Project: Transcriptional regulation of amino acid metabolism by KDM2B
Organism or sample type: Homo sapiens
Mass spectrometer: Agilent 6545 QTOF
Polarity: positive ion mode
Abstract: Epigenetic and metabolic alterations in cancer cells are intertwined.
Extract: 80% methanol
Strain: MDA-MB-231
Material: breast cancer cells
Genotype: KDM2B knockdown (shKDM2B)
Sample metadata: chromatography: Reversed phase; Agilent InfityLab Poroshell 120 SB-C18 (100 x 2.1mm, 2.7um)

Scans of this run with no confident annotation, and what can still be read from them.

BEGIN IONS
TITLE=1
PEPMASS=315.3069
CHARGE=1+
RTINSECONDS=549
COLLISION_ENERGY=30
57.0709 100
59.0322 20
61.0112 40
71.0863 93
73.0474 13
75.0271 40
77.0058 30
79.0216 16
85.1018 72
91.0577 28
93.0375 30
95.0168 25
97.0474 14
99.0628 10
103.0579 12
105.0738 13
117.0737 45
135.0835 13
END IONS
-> Fragments with one fitting formula: 85.1018 C6H13+, 71.0863 C5H11+.

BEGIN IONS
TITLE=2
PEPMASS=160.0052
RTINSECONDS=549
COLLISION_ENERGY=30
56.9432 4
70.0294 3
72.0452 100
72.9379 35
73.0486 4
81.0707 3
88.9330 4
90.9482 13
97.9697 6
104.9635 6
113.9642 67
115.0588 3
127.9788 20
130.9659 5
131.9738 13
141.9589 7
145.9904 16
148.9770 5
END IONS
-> Likely inorganic or metal-containing ion. Confidence 0.80.

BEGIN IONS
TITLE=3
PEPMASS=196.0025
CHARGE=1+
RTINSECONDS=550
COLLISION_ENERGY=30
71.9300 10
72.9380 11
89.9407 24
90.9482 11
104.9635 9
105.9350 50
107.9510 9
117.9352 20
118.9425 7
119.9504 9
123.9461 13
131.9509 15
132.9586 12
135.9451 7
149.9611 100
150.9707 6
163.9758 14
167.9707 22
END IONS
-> Likely inorganic or metal-containing ion. Confidence 0.80.

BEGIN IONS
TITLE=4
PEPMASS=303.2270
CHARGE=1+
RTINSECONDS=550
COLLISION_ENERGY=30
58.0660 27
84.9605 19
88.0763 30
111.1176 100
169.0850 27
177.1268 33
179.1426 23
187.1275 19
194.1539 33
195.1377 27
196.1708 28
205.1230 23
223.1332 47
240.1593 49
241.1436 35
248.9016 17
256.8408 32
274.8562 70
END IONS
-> Tentative composition C15H31N2O4+. This ion alone may not settle the call.

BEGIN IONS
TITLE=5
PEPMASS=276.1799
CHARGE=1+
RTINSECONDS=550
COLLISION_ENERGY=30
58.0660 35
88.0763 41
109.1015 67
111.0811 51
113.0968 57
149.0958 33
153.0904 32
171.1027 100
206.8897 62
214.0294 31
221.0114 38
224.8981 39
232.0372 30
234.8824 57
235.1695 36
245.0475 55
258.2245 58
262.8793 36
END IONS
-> Tentative composition C13H26NO5+. Much of the strong signal is not assigned to this ion.

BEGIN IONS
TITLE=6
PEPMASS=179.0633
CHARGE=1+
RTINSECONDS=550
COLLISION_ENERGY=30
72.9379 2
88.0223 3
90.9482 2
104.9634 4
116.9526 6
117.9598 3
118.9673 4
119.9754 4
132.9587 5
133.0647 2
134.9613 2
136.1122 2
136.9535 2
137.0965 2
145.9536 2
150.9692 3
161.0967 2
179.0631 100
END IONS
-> Likely inorganic or metal-containing ion. This scan alone may not settle the call. Confidence 0.78.

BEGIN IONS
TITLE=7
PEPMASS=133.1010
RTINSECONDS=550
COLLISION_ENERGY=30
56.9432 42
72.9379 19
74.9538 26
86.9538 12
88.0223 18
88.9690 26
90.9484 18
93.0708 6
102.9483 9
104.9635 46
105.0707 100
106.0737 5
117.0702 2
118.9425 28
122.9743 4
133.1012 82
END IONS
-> Likely inorganic or metal-containing ion. Confidence 0.80. The spectrum may be mixed.

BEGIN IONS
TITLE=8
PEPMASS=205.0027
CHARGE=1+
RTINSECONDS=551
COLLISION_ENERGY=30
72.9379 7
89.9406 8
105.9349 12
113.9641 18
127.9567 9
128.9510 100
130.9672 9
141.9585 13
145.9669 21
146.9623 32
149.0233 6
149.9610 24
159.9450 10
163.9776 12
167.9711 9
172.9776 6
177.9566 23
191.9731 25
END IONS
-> Likely inorganic or metal-containing ion. Confidence 0.80.

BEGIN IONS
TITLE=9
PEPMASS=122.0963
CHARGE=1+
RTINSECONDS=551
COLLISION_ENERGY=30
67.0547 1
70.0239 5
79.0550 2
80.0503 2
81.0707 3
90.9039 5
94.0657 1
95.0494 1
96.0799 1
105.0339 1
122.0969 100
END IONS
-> Ion formula C8H12N+; adduct and structure open.

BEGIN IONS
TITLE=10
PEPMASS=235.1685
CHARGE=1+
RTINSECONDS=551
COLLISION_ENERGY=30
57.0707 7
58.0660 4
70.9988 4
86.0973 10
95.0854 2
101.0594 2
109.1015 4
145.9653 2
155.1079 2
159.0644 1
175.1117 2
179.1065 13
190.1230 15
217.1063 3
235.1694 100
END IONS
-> Neutral losses: C4H8 to 179.1065. Fragments with one fitting formula: 155.1079 C9H15O2+, 109.1015 C8H13+, 95.0854 C7H11+, 86.0973 C5H12N+, 58.0660 C3H8N+, 57.0707 C4H9+. Commonly read as 86.0973 (leucine or isoleucine immonium), though other structures fit.

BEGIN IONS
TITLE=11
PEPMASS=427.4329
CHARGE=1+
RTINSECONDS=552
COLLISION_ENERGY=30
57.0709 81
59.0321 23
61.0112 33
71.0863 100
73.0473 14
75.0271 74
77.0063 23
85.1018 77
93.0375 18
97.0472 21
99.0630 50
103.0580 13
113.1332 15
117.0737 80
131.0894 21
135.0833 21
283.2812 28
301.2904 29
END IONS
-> Fragments with one fitting formula: 113.1332 C8H17+, 85.1018 C6H13+, 71.0863 C5H11+.

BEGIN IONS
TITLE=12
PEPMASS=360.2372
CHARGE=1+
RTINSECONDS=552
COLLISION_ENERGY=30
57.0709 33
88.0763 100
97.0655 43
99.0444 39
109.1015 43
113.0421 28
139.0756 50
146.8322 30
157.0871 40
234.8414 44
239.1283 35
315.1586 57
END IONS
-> Tentative composition C18H34NO6+. Confidence 0.68.
Annotated peaks: 157.0871 C8H13O3+; 139.0756 C8H11O2+; 109.1015 C8H13+; 99.0444 C5H7O2+; 97.0655 C6H9O+; 88.0763 C4H10NO+; 57.0709 C4H9+

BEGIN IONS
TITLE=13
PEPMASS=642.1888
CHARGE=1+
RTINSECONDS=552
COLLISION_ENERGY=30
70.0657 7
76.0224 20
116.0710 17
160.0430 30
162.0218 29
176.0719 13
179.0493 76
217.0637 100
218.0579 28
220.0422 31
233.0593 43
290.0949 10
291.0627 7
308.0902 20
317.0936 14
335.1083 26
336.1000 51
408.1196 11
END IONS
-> C26H36N5O10S2+; most likely C26H35N5O10S2 as [M+H]+. No structure assigned. Likely class: Carboxylic acids and derivatives. Confidence 0.77.
Annotated peaks: 408.1196 C13H22N5O8S+; 336.1000 C18H14N3O4+; 308.0902 C14H18N3OS2+; 233.0593 C8H13N2O4S+; 218.0579 C12H10O4+•; 176.0719 C10H10NO2+; 160.0430 C6H10NO2S+; 116.0710 C5H10NO2+; 76.0224 C2H6NS+; 70.0657 C4H8N+

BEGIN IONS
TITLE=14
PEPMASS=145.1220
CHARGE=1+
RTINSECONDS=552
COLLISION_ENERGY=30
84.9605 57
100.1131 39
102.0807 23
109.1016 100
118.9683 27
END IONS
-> C8H17O2+; most likely C8H16O2 as [M+H]+. No structure assigned. Much of the strong signal is not assigned to this ion.

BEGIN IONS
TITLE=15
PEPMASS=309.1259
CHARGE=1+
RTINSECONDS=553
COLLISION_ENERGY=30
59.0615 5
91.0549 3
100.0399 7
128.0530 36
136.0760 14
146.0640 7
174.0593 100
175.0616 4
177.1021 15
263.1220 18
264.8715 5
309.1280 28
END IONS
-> Likely benzylpenilloic acid, CC1(C)SC(CNC(=O)Cc2ccccc2)NC1C(=O)O (C15H20N2O3S, [M+H]+). Likely class: Carboxylic acids and derivatives. Confidence 0.78.
Annotated peaks: 309.1280 C15H21N2O3S+ precursor; 263.1220 C14H19N2OS+ (CH2O2 lost); 177.1021 C10H13N2O+; 174.0593 C7H12NO2S+ (*CC1NC(C(=O)O)C(C)(C)S1); 146.0640 C6H12NOS+; 136.0760 C8H10NO+ (*NC(=O)Cc1ccccc1); 128.0530 C6H10NS+; 100.0399 C4H6NO2+; 59.0615 C2H7N2+
Ranked candidates for C15H20N2O3S [M+H]+: benzylpenilloic acid, CC1(C)SC(CNC(=O)Cc2ccccc2)NC1C(=O)O: 0.78; none of these: 0.22
